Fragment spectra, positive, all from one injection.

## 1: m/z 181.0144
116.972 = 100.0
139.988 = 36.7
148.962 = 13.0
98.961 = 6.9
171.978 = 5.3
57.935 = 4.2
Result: Likely inorganic or metal-containing ion. Observed at 11.3 min.

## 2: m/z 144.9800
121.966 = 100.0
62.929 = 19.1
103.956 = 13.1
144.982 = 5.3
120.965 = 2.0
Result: Likely inorganic or metal-containing ion. A better scan would help confirm this. Observed at 11.4 min.

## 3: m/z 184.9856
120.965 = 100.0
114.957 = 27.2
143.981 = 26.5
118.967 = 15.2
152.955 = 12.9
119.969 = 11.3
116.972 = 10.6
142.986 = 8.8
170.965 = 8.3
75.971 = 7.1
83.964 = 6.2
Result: Likely inorganic or metal-containing ion. Observed at 11.4 min.

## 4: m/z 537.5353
282.279 = 100.0 C18H36NO+
281.295 = 33.2 C18H37N2+
299.306 = 16.5 C18H39N2O+
537.531 = 3.4 C34H69N2O2+ (precursor)
283.284 = 3.1
53.967 = 2.5
91.040 = 2.4
Result: Likely N-[2-(hexadecanoylamino)ethyl]hexadecanamide, CCCCCCCCCCCCCCCC(=O)NCCNC(=O)CCCCCCCCCCCCCCC or a close isomer (C34H68N2O2, [M+H]+). Class: Fatty Acyls. Observed at 11.5 min.
Candidates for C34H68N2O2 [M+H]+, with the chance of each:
  N-[2-(hexadecanoylamino)ethyl]hexadecanamide, CCCCCCCCCCCCCCCC(=O)NCCNC(=O)CCCCCCCCCCCCCCC, p=0.73
  2-hexyl-N-[2-(2-hexyldecanoylamino)ethyl]decanamide, CCCCCCCCC(CCCCCC)C(=O)NCCNC(=O)C(CCCCCC)CCCCCCCC, p=0.04
  not listed, p=0.23

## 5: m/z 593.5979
310.310 = 100.0 C20H40NO+
309.326 = 26.2 C20H41N2+
327.337 = 20.0 C20H43N2O+
311.314 = 14.7
314.113 = 3.8
396.329 = 3.8
145.864 = 3.1
228.100 = 3.1
84.078 = 2.6
Result: Likely CCCCCCCCCCCCCCCCCC(=O)NCCNC(=O)CCCCCCCCCCCCCCCCC or a close isomer (C38H76N2O2, [M+H]+). Class: Fatty Acyls. Observed at 11.5 min.
Candidates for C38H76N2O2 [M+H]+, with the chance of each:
  CCCCCCCCCCCCCCCCCC(=O)NCCNC(=O)CCCCCCCCCCCCCCCCC, p=0.75
  not listed, p=0.25

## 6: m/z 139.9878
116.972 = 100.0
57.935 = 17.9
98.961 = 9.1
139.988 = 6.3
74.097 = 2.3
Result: Likely inorganic or metal-containing ion. A better scan would help confirm this. Observed at 11.6 min.

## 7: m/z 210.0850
151.048 = 100.0 C5H8N2NaO2+
108.042 = 32.3 C4H7NNaO+
82.027 = 13.1 C2H5NNaO+
125.068 = 12.7 C4H10N2NaO+
210.084 = 5.8 C7H13N3NaO3+ (precursor)
Result: Likely formula C7H13N3O3 ([M+Na]+, ion C7H13N3NaO3+). Class: Carboxylic acids and derivatives. Observed at 11.7 min.

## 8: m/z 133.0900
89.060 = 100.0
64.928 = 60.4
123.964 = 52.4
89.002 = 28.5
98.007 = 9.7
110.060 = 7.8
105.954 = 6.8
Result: No formula scored well. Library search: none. Observed at 11.7 min.

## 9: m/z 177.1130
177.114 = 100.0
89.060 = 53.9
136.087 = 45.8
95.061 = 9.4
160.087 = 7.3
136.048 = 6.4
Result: Composition C8H17O4+; not identified further. A better scan would help confirm this. Observed at 11.7 min.

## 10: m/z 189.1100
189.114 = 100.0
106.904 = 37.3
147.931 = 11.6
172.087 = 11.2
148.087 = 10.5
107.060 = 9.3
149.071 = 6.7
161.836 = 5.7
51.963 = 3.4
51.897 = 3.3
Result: Low-mass fragments fit 107.060 C6H7N2+. No formula scored well. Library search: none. Observed at 11.7 min.

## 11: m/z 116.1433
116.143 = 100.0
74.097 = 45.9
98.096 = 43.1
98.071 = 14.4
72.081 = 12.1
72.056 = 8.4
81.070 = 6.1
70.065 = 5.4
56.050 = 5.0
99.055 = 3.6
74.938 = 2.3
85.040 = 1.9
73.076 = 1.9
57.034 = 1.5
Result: Likely formula C7H17N ([M+H]+, ion C7H18N+). Observed at 11.7 min.

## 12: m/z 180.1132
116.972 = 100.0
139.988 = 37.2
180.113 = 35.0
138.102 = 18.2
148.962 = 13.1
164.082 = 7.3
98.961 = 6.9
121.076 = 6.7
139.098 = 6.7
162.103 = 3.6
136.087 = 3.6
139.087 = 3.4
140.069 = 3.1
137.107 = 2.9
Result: Composition C9H14N3O+; not identified further. A better scan would help confirm this. Some main peaks are unassigned, so the spectrum may be mixed. Observed at 11.7 min.

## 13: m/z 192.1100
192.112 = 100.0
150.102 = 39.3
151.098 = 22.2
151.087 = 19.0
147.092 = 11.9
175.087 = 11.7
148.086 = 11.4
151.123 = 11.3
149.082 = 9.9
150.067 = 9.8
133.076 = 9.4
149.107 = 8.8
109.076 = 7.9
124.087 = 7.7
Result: Low-mass fragments fit 150.102 C8H12N3+, 149.082 C7H9N4+, 124.087 C6H10N3+, 109.076 C6H9N2+. No formula scored well. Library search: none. Observed at 11.7 min.

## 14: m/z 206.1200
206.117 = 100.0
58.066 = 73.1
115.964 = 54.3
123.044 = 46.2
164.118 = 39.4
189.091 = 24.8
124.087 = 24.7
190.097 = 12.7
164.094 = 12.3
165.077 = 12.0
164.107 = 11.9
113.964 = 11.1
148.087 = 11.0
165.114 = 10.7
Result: Low-mass fragments fit 58.066 C3H8N+. No formula scored well. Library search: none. Observed at 11.7 min.

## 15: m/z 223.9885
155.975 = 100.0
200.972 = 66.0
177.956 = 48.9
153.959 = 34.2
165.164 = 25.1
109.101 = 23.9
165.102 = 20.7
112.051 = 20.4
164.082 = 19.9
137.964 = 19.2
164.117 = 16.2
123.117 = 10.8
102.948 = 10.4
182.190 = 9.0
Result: Likely inorganic or metal-containing ion. Observed at 11.8 min.

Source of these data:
Species: Mus musculus
Mass spectrometer: Q Exactive
Preparation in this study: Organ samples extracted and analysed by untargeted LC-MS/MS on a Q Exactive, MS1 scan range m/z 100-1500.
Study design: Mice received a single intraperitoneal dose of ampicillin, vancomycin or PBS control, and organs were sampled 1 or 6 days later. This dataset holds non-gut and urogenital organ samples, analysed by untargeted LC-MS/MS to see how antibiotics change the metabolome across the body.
Sex: female
Material: blood
Title: ABX 3D Mouse Plates 22-28
Repository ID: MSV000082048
